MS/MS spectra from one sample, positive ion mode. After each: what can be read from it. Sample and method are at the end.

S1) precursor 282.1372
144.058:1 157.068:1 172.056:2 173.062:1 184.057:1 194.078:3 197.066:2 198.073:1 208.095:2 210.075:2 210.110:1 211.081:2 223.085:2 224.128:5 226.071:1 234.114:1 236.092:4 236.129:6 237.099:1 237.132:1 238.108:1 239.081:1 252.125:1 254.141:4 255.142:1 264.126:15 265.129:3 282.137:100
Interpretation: Losses from the precursor: H2O to 264.126, CO to 254.141. RT = 0.3 min

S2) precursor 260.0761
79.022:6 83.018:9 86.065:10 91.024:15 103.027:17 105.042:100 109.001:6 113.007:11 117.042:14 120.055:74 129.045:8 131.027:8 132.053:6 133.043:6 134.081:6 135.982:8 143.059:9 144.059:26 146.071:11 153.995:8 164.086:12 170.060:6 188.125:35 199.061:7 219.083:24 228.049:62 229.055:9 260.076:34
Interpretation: Losses from the precursor: CH4O to 228.049. Small ions: 146.071 C8H8N3+, 134.081 C5H12NO3+, 129.045 C8H5N2+. RT = 0.3 min

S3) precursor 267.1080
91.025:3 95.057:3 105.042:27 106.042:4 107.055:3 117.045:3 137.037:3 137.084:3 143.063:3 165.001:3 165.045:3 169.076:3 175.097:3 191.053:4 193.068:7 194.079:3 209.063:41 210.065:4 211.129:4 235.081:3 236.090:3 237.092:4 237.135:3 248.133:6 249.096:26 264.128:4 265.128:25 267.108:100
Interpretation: Losses from the precursor: H2O to 249.096. Small ions: 117.045 C7H5N2+. RT = 0.4 min

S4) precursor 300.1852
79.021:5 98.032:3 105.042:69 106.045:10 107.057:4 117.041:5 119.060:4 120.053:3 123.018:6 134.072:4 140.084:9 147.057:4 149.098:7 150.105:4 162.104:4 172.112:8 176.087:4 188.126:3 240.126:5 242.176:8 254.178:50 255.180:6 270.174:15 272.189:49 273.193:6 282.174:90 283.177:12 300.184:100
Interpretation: Losses from the precursor: H2O to 282.174, CH2O to 270.174. RT = 0.5 min

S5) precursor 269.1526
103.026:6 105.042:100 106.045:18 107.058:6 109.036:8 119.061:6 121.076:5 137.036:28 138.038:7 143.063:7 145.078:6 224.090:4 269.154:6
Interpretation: Small ions: 121.076 C7H9N2+, 119.061 C7H7N2+. RT = 0.7 min

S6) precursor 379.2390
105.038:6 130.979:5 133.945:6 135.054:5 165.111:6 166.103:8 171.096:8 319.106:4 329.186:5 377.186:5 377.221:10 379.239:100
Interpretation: Tentative composition C24H31N2O2+. RT = 0.8 min

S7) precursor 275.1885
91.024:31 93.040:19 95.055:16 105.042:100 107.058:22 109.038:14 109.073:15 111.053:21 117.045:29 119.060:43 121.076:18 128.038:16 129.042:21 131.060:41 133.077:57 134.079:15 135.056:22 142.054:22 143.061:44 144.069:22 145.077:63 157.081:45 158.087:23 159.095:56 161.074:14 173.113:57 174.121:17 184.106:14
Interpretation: Small ions: 131.060 C8H7N2+, 121.076 C7H9N2+. RT = 0.9 min

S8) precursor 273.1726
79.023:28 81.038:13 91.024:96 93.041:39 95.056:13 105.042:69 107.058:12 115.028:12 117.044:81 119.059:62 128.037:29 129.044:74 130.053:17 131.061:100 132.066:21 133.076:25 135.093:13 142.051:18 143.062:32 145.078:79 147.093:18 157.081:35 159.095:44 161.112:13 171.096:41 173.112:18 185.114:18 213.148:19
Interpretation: Small ions: 133.076 C8H9N2+, 129.044 C8H5N2+. RT = 1.2 min

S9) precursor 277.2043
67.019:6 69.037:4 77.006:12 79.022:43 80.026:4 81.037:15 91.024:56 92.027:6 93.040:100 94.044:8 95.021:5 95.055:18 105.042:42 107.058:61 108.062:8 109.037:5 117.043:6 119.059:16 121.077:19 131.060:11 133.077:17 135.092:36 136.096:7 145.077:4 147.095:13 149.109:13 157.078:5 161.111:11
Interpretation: Small ions: 135.092 C8H11N2+, 121.077 C7H9N2+. RT = 1.7 min

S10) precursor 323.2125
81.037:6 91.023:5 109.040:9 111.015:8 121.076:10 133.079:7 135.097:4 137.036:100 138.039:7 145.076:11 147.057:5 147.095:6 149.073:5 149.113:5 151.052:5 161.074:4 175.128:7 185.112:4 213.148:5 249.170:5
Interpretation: Small ions: 145.076 C9H9N2+, 121.076 C7H9N2+, 109.040 C5H5N2O+. RT = 2.2 min

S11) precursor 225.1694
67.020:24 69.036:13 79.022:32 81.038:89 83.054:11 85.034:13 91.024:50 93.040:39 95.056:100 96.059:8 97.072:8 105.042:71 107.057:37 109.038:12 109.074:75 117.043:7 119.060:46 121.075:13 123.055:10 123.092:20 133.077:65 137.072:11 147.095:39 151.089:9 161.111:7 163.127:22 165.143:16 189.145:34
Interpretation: Small ions: 123.092 C7H11N2+, 123.055 C6H7N2O+. RT = 2.4 min

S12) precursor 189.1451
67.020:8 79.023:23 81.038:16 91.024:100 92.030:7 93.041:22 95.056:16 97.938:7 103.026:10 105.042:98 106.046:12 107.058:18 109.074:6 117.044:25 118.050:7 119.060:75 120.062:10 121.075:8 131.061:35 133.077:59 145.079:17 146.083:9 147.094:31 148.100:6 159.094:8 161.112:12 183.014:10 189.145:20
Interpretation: Unassigned. RT = 2.4 min

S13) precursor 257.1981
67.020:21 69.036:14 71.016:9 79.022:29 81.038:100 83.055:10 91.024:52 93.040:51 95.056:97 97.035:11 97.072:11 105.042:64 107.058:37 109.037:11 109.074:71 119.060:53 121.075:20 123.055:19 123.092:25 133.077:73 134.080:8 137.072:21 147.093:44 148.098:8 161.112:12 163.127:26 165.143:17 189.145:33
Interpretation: Small ions: 123.092 C7H11N2+. RT = 2.5 min

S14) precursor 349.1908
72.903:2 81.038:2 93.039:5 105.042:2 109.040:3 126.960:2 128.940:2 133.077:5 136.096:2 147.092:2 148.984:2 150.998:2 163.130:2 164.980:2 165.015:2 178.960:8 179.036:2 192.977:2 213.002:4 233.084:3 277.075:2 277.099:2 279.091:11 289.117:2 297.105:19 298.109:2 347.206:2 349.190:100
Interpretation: Small ions: 136.096 C5H14NO3+, 109.040 C5H5N2O+. RT = 2.5 min

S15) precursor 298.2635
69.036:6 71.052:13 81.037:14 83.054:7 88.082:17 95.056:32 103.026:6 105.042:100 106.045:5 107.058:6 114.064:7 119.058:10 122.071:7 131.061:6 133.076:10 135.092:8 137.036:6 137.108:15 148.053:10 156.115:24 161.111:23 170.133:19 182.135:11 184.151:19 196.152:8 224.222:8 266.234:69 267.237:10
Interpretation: Unknown. RT = 2.6 min

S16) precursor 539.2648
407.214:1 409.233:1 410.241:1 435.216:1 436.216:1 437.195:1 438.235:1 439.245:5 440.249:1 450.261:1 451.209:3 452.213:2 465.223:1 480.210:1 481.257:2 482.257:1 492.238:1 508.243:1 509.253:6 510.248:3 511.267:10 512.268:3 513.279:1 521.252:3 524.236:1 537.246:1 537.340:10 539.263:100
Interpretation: Losses from the precursor: H2O to 521.252, CH2O to 509.253. RT = 2.7 min

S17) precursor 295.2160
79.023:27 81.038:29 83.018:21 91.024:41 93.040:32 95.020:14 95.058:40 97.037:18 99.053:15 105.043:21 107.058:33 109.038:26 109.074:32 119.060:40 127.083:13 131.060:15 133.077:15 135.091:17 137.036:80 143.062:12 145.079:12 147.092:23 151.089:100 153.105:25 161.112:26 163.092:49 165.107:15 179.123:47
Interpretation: Small ions: 147.092 C9H11N2+, 135.091 C8H11N2+, 131.060 C8H7N2+, 119.060 C7H7N2+. RT = 2.8 min

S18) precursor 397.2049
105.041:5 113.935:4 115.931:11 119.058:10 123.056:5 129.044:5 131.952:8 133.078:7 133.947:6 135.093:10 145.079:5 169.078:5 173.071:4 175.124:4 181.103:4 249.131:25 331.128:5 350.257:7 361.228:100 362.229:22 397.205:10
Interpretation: Losses from the precursor: HCl to 361.228. Small ions: 123.056 C6H7N2O+. Candidate ion formulas, none certain: C24H30ClN2O+, score 0.10. RT = 3.2 min

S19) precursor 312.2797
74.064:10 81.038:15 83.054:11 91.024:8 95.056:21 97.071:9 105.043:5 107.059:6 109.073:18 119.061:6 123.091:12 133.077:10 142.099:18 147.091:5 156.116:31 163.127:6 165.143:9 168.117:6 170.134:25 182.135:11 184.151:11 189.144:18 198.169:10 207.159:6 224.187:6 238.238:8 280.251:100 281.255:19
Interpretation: No confident match or formula. RT = 3.3 min

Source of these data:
Source: Lyngbya sp.
Acquired on: impact HD
Latitude and longitude as deposited: 5.89 N, 162.10 W
Extract: dichloromethane-methanol (2:1)
Setting: Palmyra Atoll
Material: cyanobacterial biomass
Title: Moorena bouillonii extracts
Accession: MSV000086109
